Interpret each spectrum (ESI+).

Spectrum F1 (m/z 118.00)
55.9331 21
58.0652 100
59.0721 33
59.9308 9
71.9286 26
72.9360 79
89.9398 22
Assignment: Likely inorganic or metal-containing ion. It comes off at 8.2 min.

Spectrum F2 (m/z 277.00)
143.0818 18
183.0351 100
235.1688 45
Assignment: Likely inorganic or metal-containing ion. A better scan would help confirm this. It comes off at 8.2 min.

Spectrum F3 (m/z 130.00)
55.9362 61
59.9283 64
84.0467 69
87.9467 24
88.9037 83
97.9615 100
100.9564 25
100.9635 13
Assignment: Likely inorganic or metal-containing ion. It comes off at 8.2 min.

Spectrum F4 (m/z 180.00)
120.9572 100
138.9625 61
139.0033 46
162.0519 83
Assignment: Likely inorganic or metal-containing ion. A better scan would help confirm this. It comes off at 8.2 min.

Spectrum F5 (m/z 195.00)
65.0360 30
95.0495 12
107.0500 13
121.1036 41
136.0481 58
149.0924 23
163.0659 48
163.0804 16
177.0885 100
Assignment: Unknown. It comes off at 8.2 min.

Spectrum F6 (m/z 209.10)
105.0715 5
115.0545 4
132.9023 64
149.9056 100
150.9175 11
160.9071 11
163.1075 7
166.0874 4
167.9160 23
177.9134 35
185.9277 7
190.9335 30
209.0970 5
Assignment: Likely inorganic or metal-containing ion. It comes off at 8.2 min.

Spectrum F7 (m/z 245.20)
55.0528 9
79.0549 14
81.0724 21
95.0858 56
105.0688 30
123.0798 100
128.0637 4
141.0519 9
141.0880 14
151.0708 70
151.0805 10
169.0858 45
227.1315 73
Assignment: Likely inorganic or metal-containing ion. A better scan would help confirm this. It comes off at 8.2 min.

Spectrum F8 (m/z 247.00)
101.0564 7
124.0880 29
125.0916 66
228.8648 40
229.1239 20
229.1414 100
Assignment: Likely inorganic or metal-containing ion. A better scan would help confirm this. It comes off at 8.2 min.

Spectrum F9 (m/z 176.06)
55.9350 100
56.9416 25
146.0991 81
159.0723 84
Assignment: Likely inorganic or metal-containing ion. A better scan would help confirm this. It comes off at 8.2 min.

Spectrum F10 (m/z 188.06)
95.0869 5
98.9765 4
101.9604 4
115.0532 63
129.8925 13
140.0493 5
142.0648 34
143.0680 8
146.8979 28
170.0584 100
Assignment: Likely inorganic or metal-containing ion. A better scan would help confirm this. It comes off at 8.2 min.

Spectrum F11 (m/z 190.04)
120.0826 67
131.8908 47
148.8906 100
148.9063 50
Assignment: Likely inorganic or metal-containing ion. A better scan would help confirm this. It comes off at 8.2 min.

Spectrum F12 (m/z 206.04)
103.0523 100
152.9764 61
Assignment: Likely inorganic or metal-containing ion. A better scan would help confirm this. It comes off at 8.2 min.

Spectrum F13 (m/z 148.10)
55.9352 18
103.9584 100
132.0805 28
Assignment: Likely inorganic or metal-containing ion. A better scan would help confirm this. It comes off at 8.2 min.

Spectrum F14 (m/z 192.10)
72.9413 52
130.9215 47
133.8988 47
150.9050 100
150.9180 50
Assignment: Likely inorganic or metal-containing ion. A better scan would help confirm this. It comes off at 8.2 min.

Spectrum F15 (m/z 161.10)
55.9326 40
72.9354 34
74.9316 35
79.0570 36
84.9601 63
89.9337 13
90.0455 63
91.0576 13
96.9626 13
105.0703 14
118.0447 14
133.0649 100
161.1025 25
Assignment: Likely inorganic or metal-containing ion. A better scan would help confirm this. It comes off at 8.2 min.

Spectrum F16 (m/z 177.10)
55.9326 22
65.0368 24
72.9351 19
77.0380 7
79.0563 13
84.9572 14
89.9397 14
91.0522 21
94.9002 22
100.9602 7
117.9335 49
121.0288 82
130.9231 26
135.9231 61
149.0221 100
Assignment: Likely inorganic or metal-containing ion. A better scan would help confirm this. It comes off at 8.2 min.

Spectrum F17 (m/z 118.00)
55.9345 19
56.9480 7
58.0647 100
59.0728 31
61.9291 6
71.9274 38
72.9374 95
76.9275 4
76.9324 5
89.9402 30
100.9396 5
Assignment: Likely inorganic or metal-containing ion. It comes off at 8.2 min.

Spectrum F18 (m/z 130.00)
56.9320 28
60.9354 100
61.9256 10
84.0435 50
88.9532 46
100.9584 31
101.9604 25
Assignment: Likely inorganic or metal-containing ion. A better scan would help confirm this. It comes off at 8.2 min.

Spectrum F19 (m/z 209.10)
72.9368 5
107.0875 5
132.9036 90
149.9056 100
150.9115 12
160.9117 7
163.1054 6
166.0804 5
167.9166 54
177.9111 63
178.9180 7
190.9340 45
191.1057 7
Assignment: Likely inorganic or metal-containing ion. It comes off at 8.2 min.

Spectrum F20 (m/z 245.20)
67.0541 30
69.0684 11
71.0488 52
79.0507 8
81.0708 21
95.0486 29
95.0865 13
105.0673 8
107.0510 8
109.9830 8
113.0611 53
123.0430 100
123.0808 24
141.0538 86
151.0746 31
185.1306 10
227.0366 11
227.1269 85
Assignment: Likely inorganic or metal-containing ion. A better scan would help confirm this. It comes off at 8.2 min.

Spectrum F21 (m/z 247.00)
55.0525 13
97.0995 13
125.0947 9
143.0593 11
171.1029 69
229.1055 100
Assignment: Likely inorganic or metal-containing ion. A better scan would help confirm this. It comes off at 8.2 min.

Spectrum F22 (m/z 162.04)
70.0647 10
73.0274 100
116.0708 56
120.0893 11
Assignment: No confident match or formula. It comes off at 8.2 min.

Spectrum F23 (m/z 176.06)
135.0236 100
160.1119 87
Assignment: Likely inorganic or metal-containing ion. A better scan would help confirm this. It comes off at 8.3 min.

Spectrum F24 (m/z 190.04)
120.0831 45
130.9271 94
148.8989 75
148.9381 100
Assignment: Likely inorganic or metal-containing ion. A better scan would help confirm this. It comes off at 8.3 min.

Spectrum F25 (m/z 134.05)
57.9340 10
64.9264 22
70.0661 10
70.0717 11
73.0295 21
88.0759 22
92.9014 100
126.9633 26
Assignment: Likely inorganic or metal-containing ion. It comes off at 8.3 min.

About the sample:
Organism: Mus musculus
MS platform: ABI Sciex 5600 TripleTOF
Treatment: none (chow diet)
Material: serum
Genotype: wild type
Run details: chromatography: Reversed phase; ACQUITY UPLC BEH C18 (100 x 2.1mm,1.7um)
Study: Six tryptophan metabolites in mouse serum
